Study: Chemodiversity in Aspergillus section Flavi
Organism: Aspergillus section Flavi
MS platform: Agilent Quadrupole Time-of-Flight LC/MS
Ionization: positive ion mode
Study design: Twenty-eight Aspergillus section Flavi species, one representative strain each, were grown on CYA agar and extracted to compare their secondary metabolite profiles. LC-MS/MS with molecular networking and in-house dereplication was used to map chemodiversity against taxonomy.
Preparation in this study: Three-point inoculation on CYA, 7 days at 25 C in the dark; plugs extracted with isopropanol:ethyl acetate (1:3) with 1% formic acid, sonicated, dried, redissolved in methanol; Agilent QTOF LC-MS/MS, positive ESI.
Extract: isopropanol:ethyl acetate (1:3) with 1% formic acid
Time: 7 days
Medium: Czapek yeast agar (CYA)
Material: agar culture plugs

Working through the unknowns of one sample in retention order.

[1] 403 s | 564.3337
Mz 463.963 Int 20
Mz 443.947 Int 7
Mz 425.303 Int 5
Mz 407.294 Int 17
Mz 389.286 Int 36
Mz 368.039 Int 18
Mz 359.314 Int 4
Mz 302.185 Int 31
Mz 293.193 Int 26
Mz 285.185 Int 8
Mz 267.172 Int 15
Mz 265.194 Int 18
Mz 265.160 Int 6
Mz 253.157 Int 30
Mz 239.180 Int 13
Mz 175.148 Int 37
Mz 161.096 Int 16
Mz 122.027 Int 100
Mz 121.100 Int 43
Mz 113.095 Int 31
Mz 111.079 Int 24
Best ion formula, uncertain: C31H50NO6S+.

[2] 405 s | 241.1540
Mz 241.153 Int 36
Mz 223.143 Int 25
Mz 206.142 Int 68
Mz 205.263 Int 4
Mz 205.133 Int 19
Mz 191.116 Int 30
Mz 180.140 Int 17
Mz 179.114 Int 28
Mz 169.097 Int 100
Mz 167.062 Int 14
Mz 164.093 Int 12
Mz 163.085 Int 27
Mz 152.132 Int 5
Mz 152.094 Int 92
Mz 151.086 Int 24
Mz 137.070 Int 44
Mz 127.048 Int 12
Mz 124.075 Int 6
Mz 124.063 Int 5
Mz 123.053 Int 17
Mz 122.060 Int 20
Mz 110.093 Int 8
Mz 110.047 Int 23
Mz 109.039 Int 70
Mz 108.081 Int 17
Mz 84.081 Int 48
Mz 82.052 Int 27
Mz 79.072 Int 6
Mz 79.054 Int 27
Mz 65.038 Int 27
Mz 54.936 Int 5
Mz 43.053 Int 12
Peaks explained: 169.097 C8H13N2O2+, 137.070 C7H9N2O+, 109.039 C5H5N2O+, 84.081 C5H10N+, 79.054 C6H7+, 65.038 C5H5+. Ion C12H21N2O3+, likely [M+H]+ of C12H20N2O3; structure open. Class: Diazines.
Chance of each structure for C12H20N2O3 [M+H]+: Neohydroxyaspergillic Acid, CC(C)Cc1ncc(C(O)C(C)C)n(O)c1=O 19%; CCC(C)(O)c1cnc(CC(C)C)c(=O)n1O 16%; none of these 65%

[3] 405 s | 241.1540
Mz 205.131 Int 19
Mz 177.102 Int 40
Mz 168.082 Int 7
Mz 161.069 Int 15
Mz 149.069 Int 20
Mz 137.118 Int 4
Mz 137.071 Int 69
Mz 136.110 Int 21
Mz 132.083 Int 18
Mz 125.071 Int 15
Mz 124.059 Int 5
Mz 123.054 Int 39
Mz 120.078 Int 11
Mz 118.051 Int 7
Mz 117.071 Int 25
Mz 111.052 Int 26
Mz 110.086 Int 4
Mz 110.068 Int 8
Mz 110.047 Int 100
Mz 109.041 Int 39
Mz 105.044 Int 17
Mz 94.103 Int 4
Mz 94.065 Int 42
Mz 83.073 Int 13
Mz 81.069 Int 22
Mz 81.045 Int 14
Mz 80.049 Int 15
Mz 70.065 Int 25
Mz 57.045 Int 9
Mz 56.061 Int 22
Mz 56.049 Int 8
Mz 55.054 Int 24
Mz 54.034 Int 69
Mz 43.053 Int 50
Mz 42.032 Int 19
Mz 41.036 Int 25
Fragment formulas: 137.071 C7H9N2O+, 94.065 C6H8N+, 54.034 C3H4N+. Ion C12H21N2O3+, likely [M+H]+ of C12H20N2O3; structure open.

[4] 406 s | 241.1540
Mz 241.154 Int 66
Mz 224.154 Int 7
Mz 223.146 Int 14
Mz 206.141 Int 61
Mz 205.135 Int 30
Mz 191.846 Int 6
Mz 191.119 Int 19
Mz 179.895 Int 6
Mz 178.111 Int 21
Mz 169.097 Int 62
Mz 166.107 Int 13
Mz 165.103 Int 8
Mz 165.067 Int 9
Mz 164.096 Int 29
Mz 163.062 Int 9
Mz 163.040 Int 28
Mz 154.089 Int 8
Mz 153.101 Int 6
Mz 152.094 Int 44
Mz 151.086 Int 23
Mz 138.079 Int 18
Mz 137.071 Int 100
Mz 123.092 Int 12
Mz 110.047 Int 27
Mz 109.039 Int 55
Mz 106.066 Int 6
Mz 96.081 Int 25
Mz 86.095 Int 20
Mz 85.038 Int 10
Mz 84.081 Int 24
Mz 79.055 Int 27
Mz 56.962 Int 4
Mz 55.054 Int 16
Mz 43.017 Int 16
Main product ions: 169.097 C8H13N2O2+, 137.071 C7H9N2O+, 109.039 C5H5N2O+, 79.055 C6H7+. Ion C12H21N2O3+, likely [M+H]+ of C12H20N2O3; structure open.
Chance of each structure for C12H20N2O3 [M+H]+: Neohydroxyaspergillic Acid, CC(C)Cc1ncc(C(O)C(C)C)n(O)c1=O 18%; CCC(C)(O)c1cnc(CC(C)C)c(=O)n1O 11%; CC(C)Cc1ncc(C(O)C(C)C)[n+]([O-])c1O 6%; none of these 65%

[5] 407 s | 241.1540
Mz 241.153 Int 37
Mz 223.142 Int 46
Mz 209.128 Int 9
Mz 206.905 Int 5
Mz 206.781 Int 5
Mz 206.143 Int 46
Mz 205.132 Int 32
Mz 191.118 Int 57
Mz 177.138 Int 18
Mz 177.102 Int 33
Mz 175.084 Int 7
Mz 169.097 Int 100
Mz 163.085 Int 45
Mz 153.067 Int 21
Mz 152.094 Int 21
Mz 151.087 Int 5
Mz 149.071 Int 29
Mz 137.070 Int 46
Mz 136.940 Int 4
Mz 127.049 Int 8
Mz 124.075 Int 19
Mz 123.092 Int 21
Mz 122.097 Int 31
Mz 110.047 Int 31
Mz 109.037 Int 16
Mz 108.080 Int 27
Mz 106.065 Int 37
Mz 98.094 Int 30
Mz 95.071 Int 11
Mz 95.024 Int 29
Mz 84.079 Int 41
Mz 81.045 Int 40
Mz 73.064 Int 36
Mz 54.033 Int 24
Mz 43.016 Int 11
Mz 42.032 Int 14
Fragments: 191.118 C11H15N2O+, 169.097 C8H13N2O2+, 137.070 C7H9N2O+, 106.065 C7H8N+, 81.045 C4H5N2+, 73.064 C4H9O+. Best ion formula, uncertain: C12H21N2O3+.
Chance of each structure for C12H20N2O3 [M+H]+: Neohydroxyaspergillic Acid, CC(C)Cc1ncc(C(O)C(C)C)n(O)c1=O 11%; none of these 89%

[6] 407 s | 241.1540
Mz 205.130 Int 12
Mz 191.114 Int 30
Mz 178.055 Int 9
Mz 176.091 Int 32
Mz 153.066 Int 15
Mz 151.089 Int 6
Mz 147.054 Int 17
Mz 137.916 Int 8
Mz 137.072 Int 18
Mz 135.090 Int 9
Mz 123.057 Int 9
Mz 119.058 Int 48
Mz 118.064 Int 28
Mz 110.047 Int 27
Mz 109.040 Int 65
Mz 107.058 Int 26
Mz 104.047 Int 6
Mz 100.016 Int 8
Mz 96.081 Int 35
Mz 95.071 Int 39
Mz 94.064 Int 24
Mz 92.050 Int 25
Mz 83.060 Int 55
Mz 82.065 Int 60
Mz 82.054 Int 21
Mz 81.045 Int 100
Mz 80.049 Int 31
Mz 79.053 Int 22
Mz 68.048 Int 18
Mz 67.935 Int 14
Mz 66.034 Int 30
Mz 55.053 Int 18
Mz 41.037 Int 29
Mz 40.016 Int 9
Assigned ions: 109.040 C5H5N2O+, 81.045 C4H5N2+. Best ion formula, uncertain: C12H21N2O3+.
Chance of each structure for C12H20N2O3 [M+H]+: Neohydroxyaspergillic Acid, CC(C)Cc1ncc(C(O)C(C)C)n(O)c1=O 38%; SCRC99-5, CCC(C)c1oc(C(C)C)nc1C(=O)NOC 6%; none of these 56%

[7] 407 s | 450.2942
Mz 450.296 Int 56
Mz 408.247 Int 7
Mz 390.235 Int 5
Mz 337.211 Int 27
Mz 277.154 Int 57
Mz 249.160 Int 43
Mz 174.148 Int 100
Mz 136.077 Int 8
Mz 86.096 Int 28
Formula candidates: C24H40N3O5+, score 0.14. By mass alone: 86.096 C5H12N+. Possible markers: 86.096 (leucine or isoleucine immonium).

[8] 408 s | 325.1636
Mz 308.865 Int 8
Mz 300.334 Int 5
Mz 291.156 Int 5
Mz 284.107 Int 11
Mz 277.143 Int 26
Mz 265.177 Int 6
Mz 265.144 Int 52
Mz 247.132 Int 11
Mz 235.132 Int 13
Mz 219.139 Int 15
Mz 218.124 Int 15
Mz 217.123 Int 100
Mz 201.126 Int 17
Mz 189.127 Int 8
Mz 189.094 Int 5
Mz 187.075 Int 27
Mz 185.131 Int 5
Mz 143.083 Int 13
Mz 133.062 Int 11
Assigned ions: 277.143 C16H21O4+, 219.139 C14H19O2+, 217.123 C14H17O2+, 201.126 C14H17O+. Best ion formula, uncertain: C17H25O6+.

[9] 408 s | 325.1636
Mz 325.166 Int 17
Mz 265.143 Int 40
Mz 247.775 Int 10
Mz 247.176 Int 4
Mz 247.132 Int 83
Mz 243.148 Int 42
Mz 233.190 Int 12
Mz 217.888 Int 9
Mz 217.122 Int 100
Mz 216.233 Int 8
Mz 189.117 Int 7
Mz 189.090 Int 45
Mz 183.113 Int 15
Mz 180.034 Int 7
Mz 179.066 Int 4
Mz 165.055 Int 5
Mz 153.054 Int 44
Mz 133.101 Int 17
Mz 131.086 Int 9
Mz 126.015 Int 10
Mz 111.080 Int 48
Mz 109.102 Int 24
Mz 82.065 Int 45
Fragment formulas: 265.143 C15H21O4+, 247.132 C15H19O3+, 217.122 C14H17O2+, 189.090 C12H13O2+, 153.054 C8H9O3+, 111.080 C7H11O+. Best ion formula, uncertain: C17H25O6+.

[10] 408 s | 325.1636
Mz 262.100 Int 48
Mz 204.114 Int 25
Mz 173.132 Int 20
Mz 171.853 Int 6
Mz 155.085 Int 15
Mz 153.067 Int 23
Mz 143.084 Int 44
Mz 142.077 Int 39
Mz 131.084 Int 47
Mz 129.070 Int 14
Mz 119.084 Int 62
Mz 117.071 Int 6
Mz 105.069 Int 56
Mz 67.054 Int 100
Peaks explained: 131.084 C10H11+, 119.084 C9H11+, 105.069 C8H9+, 67.054 C5H7+. Best ion formula, uncertain: C17H25O6+.

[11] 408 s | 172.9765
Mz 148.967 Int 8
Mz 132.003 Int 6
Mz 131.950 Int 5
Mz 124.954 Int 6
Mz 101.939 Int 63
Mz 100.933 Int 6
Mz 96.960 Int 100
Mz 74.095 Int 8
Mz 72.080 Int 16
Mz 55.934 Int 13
Likely inorganic or metal-containing ion.

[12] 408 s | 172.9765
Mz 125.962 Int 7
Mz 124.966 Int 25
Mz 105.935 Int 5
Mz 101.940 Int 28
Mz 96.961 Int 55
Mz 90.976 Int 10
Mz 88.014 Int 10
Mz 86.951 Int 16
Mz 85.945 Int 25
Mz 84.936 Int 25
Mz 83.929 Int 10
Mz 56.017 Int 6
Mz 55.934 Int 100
Likely inorganic or metal-containing ion.

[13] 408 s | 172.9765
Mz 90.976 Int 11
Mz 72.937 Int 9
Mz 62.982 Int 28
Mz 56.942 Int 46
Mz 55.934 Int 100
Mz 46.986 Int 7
Likely inorganic or metal-containing ion.

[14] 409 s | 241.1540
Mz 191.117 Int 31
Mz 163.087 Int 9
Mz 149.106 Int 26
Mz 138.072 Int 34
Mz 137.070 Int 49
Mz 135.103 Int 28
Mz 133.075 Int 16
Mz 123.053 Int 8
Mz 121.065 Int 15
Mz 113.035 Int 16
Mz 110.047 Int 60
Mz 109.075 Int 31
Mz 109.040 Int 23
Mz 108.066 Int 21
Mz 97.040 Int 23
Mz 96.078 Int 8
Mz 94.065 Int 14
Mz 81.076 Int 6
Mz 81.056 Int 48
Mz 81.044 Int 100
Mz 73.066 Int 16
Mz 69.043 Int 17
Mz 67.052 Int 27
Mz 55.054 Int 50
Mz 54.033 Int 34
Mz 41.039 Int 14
Assigned ions: 81.044 C4H5N2+, 55.054 C4H7+. Best ion formula, uncertain: C12H21N2O3+.

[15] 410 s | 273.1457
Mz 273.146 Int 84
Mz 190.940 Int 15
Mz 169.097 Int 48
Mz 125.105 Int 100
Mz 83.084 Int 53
The ion is C15H22NaO3+. This ion alone may not settle the call. Much of the strong signal is not assigned to this ion.
